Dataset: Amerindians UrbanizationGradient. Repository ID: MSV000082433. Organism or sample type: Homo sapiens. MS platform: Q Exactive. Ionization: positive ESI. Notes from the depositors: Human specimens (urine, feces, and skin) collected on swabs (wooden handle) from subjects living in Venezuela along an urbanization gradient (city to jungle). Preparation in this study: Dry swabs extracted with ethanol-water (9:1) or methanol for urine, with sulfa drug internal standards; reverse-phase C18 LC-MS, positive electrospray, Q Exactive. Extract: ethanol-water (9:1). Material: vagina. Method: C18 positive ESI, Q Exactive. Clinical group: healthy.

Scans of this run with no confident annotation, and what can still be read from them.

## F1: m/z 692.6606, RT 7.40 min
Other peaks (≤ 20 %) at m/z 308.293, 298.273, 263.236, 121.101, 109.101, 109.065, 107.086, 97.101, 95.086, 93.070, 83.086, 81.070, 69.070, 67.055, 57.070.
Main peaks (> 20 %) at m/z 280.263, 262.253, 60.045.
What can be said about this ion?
Low-mass fragments fit 109.101 C8H13+, 95.086 C7H11+, 83.086 C6H11+, 81.070 C6H9+, 60.045 C2H6NO+.

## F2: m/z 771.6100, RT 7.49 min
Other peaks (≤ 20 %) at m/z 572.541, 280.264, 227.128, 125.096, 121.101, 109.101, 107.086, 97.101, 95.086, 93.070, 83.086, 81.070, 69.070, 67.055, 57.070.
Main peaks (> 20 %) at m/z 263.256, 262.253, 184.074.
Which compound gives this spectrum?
Low-mass fragments fit 125.096 C8H13O+, 109.101 C8H13+, 97.101 C7H13+, 95.086 C7H11+, 81.070 C6H9+.

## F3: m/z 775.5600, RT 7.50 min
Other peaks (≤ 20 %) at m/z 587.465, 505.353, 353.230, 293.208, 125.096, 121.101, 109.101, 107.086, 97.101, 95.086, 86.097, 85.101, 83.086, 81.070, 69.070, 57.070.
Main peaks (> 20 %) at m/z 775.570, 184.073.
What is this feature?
Low-mass fragments fit 97.101 C7H13+, 95.086 C7H11+, 83.086 C6H11+, 81.070 C6H9+, 57.070 C4H9+.

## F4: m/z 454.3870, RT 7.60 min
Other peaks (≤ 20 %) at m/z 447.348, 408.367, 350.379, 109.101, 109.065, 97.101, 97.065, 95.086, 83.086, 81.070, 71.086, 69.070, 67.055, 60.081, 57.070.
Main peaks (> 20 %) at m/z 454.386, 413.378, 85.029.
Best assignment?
Low-mass fragments fit 95.086 C7H11+, 85.029 C4H5O2+, 83.086 C6H11+, 81.070 C6H9+, 60.081 C3H10N+. Often a marker: 85.029 (the acylcarnitine marker); isomers are possible.

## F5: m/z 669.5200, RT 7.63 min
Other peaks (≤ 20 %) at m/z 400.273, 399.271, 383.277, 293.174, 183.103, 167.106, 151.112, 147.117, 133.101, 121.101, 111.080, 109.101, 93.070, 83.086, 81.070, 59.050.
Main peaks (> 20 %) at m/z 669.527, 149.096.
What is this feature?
Low-mass fragments fit 147.117 C11H15+, 109.101 C8H13+, 93.070 C7H9+, 83.086 C6H11+, 81.070 C6H9+.

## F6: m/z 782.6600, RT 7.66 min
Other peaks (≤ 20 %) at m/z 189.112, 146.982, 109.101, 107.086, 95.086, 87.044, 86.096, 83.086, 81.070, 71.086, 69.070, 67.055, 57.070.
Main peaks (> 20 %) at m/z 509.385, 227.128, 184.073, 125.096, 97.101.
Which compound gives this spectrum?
Low-mass fragments fit 97.101 C7H13+, 87.044 C4H7O2+, 86.096 C5H12N+, 81.070 C6H9+, 57.070 C4H9+.

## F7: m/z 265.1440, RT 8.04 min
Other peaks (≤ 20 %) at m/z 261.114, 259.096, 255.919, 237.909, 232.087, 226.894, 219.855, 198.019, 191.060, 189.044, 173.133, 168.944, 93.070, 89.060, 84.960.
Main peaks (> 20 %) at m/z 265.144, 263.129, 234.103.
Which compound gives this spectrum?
Reads as calcium adduct ion (CaC12H26O2Na+). Confidence 0.68.

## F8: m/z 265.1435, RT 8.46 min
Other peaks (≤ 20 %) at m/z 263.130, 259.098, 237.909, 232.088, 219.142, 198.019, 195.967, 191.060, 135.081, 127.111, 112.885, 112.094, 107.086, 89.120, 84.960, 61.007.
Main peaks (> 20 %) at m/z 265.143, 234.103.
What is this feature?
Low-mass fragments fit 135.081 C9H11O+, 107.086 C8H11+.

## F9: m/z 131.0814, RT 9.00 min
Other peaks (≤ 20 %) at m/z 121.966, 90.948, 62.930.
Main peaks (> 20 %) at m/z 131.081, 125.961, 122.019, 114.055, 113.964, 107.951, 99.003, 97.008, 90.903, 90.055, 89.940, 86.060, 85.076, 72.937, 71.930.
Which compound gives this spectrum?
Precursor loses NH3 to 114.055, CH3NO to 86.060, CH2O2 to 85.076. The ion is C5H11N2O2+. Much of the strong signal is not assigned to this ion.
